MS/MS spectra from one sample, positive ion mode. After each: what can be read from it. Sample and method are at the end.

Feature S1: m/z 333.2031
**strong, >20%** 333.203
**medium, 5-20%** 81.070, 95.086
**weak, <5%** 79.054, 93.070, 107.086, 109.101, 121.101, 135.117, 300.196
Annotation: Ion formula probably C18H30NaO4+. Confidence 0.56. Retention 4.8 min.
Peaks: 79.054 = C6H7+; 81.070 = C6H9+; 93.070 = C7H9+; 95.086 = C7H11+; 107.086 = C8H11+; 109.101 = C8H13+; 121.101 = C9H13+; 135.117 = C10H15+; 333.203 = precursor

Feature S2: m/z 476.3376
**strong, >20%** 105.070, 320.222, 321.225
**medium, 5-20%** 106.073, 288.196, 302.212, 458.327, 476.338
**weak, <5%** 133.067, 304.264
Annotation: Ion formula probably C28H46NO5+. This scan alone may not settle the call. Confidence 0.83. Retention 4.7 min.
Peaks: 105.070 = C8H9+; 288.196 = C18H26NO2+; 302.212 = C19H28NO2+; 320.222 = C19H30NO3+; 458.327 = C28H44NO4+ loss of H2O; 476.338 = precursor

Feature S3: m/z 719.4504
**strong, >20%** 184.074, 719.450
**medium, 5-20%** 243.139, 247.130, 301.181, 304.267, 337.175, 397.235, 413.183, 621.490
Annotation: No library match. Formula: undetermined. Retention 5.0 min.

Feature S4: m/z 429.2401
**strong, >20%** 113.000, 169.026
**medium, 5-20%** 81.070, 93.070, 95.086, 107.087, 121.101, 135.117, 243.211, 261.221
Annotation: Ion formula probably C27H34NaO3+. This ion alone may not settle the call. Confidence 0.54. Retention 5.1 min.
Peaks: 81.070 = C6H9+; 93.070 = C7H9+; 95.086 = C7H11+; 121.101 = C9H13+; 135.117 = C10H15+; 169.026 = C9H6NaO2+; 243.211 = C18H27+; 261.221 = C18H29O+

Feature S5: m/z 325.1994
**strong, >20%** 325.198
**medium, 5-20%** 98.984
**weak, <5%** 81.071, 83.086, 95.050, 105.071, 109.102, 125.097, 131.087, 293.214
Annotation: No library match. Formula: undetermined. Small ions: 109.102 C8H13+, 105.071 C8H9+, 95.050 C6H7O+, 83.086 C6H11+, 81.071 C6H9+. Retention 4.7 min.

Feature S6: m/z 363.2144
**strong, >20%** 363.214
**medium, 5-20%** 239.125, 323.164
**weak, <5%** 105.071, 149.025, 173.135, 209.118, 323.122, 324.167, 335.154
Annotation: Ion formula C19H32NaO5+; adduct and structure open. This scan alone may not settle the call. Retention 5.0 min.

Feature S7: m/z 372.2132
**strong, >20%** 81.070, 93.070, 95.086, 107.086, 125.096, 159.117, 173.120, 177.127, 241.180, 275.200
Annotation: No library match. Candidate ion formulas, none certain: C17H30N3O6+ (score 0.46, explains 96%). Small ions: 159.117 C12H15+, 125.096 C8H13O+, 107.086 C8H11+, 95.086 C7H11+, 93.070 C7H9+, 81.070 C6H9+. Retention 4.8 min.

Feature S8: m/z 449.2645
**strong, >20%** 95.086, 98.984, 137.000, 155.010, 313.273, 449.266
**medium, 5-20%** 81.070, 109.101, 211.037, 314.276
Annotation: Likely formula C22H41O7P ([M+H]+, ion C22H42O7P+). This scan alone may not settle the call. Confidence 0.76. Retention 5.2 min.
Ranked candidates for C22H41O7P [M+H]+: CCCCCC=CCC=CCCCCCCCC(=O)OCC(O)COP(=O)(O)OC, p=0.32; CCCCCC=CCC=CCCCCCCCC(=O)OC(CO)COP(=O)(O)OC (in silico), p=0.03; other, p=0.65
Peaks: 81.070 = C6H9+; 95.086 = C7H11+; 98.984 = H4O4P+; 109.101 = C8H13+; 137.000 = C3H6O4P+; 155.010 = C3H8O5P+; 211.037 = C6H12O6P+; 313.273 = C19H37O3+; 449.266 = precursor

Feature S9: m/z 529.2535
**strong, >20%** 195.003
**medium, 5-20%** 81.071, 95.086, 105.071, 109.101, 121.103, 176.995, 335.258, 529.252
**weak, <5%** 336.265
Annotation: Probably LPG 18:3, C24H43O9P, as [M+Na]+. Confidence 0.82. Retention 4.9 min.
Peaks: 81.071 = C6H9+; 95.086 = C7H11+; 105.071 = C8H9+; 109.101 = C8H13+; 195.003 = C3H9NaO6P+; 335.258 = C21H35O3+; 529.252 = precursor

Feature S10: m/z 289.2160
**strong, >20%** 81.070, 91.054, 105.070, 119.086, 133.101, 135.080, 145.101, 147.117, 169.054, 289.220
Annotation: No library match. Formula: undetermined. Small ions: 147.117 C11H15+, 145.101 C11H13+, 133.101 C10H13+, 119.086 C9H11+, 105.070 C8H9+, 91.054 C7H7+, 81.070 C6H9+. Commonly read as 91.054 (benzyl or tropylium), though other structures fit. Retention 4.8 min.

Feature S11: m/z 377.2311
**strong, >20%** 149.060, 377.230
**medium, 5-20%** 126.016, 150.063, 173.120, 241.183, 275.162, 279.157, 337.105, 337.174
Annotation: Ion formula probably C20H34NaO5+. This scan alone may not settle the call. Confidence 0.78. Retention 5.0 min.
Peaks: 149.060 = C9H9O2+; 275.162 = C15H24NaO3+; 279.157 = C14H24NaO4+ loss of C6H10O; 377.230 = precursor

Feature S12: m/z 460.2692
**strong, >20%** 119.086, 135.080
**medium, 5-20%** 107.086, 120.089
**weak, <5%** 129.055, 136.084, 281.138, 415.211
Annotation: Likely formula C26H34O6 ([M+NH4]+, ion C26H38NO6+). This scan alone may not settle the call. Confidence 0.72. Retention 4.8 min.
Peaks: 107.086 = C8H11+; 119.086 = C9H11+; 135.080 = C9H11O+; 415.211 = C24H31O6+ loss of C2H7N

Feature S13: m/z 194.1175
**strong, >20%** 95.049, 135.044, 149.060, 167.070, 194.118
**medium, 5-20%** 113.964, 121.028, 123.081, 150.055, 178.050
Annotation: Likely formula C11H15NO2 ([M+H]+, ion C11H16NO2+). Confidence 0.75. Retention 4.9 min.
Peaks: 95.049 = C6H7O+ loss of C5H9NO; 121.028 = C7H5O2+ loss of C4H11N; 123.081 = C8H11O+ loss of C3H5NO; 135.044 = C8H7O2+ loss of C3H9N; 149.060 = C9H9O2+ loss of C2H7N; 150.055 = C8H8NO2+ loss of C3H8; 194.118 = precursor

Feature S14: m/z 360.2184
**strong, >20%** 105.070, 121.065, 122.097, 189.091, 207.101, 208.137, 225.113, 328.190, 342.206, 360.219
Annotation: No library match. Formula: undetermined. Small ions: 122.097 C8H12N+, 121.065 C8H9O+, 105.070 C8H9+. Retention 4.7 min.

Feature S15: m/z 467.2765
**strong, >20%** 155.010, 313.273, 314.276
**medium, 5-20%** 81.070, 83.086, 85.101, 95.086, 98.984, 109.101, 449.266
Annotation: Ion formula probably C22H44O8P+. Confidence 0.68. Retention 5.1 min.
Peaks: 81.070 = C6H9+; 83.086 = C6H11+; 85.101 = C6H13+; 95.086 = C7H11+; 98.984 = H4O4P+; 109.101 = C8H13+; 155.010 = C3H8O5P+; 313.273 = C19H37O3+; 449.266 = C22H42O7P+ loss of H2O

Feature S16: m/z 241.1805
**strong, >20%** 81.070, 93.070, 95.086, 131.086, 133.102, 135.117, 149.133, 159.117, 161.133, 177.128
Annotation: Tentatively the lipid FA 12:2;O ethyl ester (C14H24O3, [M+H]+). Confidence 0.56. Retention 4.8 min.
Peaks: 81.070 = C6H9+; 93.070 = C7H9+; 95.086 = C7H11+; 131.086 = C10H11+; 135.117 = C10H15+; 149.133 = C11H17+ loss of C3H8O3; 159.117 = C12H15+ loss of C2H10O3; 161.133 = C12H17+ loss of C2H8O3; 177.128 = C12H17O+ loss of C2H8O2

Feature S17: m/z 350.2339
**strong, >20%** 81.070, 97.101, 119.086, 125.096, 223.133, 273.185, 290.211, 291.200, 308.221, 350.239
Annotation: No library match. Formula: undetermined. Small ions: 125.096 C8H13O+, 119.086 C9H11+, 97.101 C7H13+, 81.070 C6H9+. Retention 5.0 min.

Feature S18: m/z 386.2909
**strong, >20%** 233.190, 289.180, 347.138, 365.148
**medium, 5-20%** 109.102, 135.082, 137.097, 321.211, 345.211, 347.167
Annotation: Ion formula probably C21H40NO5+. This scan alone may not settle the call. Much of the strong signal is not assigned to this ion. Retention 5.0 min.

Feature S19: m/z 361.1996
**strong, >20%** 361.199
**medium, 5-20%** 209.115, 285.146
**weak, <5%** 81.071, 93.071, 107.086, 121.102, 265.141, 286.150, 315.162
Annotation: Likely formula C19H30O5 ([M+Na]+, ion C19H30NaO5+). Confidence 0.75. Retention 5.1 min.
Peaks: 81.071 = C6H9+; 93.071 = C7H9+; 107.086 = C8H11+; 121.102 = C9H13+; 209.115 = C10H18NaO3+; 265.141 = C13H22NaO4+ loss of C6H8O; 285.146 = C16H22NaO3+ loss of C3H8O2; 361.199 = precursor

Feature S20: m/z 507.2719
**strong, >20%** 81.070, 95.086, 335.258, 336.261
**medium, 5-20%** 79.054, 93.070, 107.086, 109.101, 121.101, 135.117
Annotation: Probably LPG 18:3, C24H43O9P, as [M+H]+. Confidence 0.74. Retention 4.9 min.
Peaks: 79.054 = C6H7+; 81.070 = C6H9+; 93.070 = C7H9+; 95.086 = C7H11+; 107.086 = C8H11+; 109.101 = C8H13+; 121.101 = C9H13+; 135.117 = C10H15+; 335.258 = C21H35O3+

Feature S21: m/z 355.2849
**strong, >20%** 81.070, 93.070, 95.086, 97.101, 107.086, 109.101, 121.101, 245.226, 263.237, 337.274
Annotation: Likely formula C21H38O4 ([M+H]+, ion C21H39O4+). Confidence 0.94. Retention 5.0 min.
Peaks: 81.070 = C6H9+; 93.070 = C7H9+; 95.086 = C7H11+; 97.101 = C7H13+; 107.086 = C8H11+; 109.101 = C8H13+; 121.101 = C9H13+; 245.226 = C18H29+; 263.237 = C18H31O+ loss of C3H8O3; 337.274 = C21H37O3+ loss of H2O

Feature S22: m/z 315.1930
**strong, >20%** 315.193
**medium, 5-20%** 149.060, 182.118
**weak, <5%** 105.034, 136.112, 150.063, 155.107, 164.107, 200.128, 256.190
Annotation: Ion formula probably C18H28NaO3+. Confidence 0.58. Retention 5.0 min.
Ranked candidates for C18H28O3 [M+Na]+: 2-nonoxyethyl benzoate, CCCCCCCCCOCCOC(=O)c1ccccc1, p=0.50; other, p=0.50
Peaks: 105.034 = C7H5O+; 149.060 = C9H9O2+; 155.107 = C9H15O2+; 315.193 = precursor

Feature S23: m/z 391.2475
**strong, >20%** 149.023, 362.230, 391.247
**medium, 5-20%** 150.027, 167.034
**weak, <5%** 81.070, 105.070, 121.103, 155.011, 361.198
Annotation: Ion formula probably C23H35O5+. Confidence 0.89. Retention 5.1 min.
Peaks: 81.070 = C6H9+; 105.070 = C8H9+; 149.023 = C8H5O3+; 167.034 = C8H7O4+; 391.247 = precursor

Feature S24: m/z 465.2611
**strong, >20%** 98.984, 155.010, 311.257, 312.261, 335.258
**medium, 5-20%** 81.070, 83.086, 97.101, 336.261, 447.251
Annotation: Ion formula probably C22H42O8P+. Class: Glycerophospholipids. Confidence 0.81. Retention 5.1 min.
Peaks: 81.070 = C6H9+; 83.086 = C6H11+; 97.101 = C7H13+; 98.984 = H4O4P+; 155.010 = C3H8O5P+; 311.257 = C19H35O3+; 335.258 = C21H35O3+; 447.251 = C22H40O7P+ loss of H2O

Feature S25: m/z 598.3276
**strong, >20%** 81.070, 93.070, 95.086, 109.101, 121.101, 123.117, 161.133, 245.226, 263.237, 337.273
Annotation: Tentatively the lipid SQMG 18:2 (C27H48O11S, [M+NH4]+). Confidence 0.56. Retention 5.0 min.
Peaks: 81.070 = C6H9+; 93.070 = C7H9+; 95.086 = C7H11+; 109.101 = C8H13+; 121.101 = C9H13+; 123.117 = C9H15+; 161.133 = C12H17+; 245.226 = C18H29+; 263.237 = C18H31O+; 337.273 = C21H37O3+

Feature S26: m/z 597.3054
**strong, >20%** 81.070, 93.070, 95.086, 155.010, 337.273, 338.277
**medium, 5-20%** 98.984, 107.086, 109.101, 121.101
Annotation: Tentatively the lipid LPI 18:2 (C27H49O12P, [M+H]+). Confidence 0.64. Retention 4.9 min.
Peaks: 81.070 = C6H9+; 93.070 = C7H9+; 95.086 = C7H11+; 98.984 = H4O4P+; 107.086 = C8H11+; 109.101 = C8H13+; 121.101 = C9H13+; 155.010 = C3H8O5P+; 337.273 = C21H37O3+

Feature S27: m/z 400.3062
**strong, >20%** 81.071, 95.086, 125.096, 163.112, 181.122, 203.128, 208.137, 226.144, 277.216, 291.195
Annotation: Ion formula probably C22H42NO5+. Confidence 0.88. Retention 5.0 min.
Peaks: 81.071 = C6H9+; 95.086 = C7H11+; 125.096 = C8H13O+; 163.112 = C11H15O+; 181.122 = C11H17O2+; 203.128 = C10H19O4+; 226.144 = C12H20NO3+

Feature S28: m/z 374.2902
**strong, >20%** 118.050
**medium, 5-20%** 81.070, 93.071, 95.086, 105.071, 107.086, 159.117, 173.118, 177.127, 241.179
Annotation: Ion formula C20H40NO5+; adduct and structure open. This scan alone may not settle the call. Confidence 0.96. Retention 4.9 min.
Peaks: 81.070 = C6H9+; 93.071 = C7H9+; 95.086 = C7H11+; 107.086 = C8H11+; 159.117 = C12H15+; 173.118 = C9H17O3+; 177.127 = C12H17O+; 241.179 = C14H25O3+

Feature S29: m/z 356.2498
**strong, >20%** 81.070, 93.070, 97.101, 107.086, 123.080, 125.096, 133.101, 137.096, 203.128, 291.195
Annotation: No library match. Formula: undetermined. Small ions: 137.096 C9H13O+, 133.101 C10H13+, 125.096 C8H13O+, 123.080 C8H11O+, 107.086 C8H11+, 97.101 C7H13+, 93.070 C7H9+, 81.070 C6H9+. Retention 5.1 min.

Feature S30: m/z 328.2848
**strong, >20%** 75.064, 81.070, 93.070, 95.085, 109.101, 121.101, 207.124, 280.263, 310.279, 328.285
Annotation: Ion formula C19H38NO3+; adduct and structure open. This scan alone may not settle the call. Confidence 0.97. Retention 4.9 min.
Peaks: 81.070 = C6H9+; 93.070 = C7H9+; 95.085 = C7H11+; 109.101 = C8H13+; 121.101 = C9H13+; 280.263 = C18H34NO+ loss of CH4O2; 328.285 = precursor

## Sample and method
Source: Zea mays with Bacillus subtilis
MS platform: Q-Exactive
Study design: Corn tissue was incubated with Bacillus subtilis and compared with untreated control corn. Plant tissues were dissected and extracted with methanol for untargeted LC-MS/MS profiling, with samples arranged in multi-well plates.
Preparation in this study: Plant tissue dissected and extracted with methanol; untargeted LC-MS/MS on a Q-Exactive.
Extract: methanol
Treatment: Bacillus subtilis inoculation
Material: corn plant tissue
Title: Corn-Bacillus Interaction V
Accession: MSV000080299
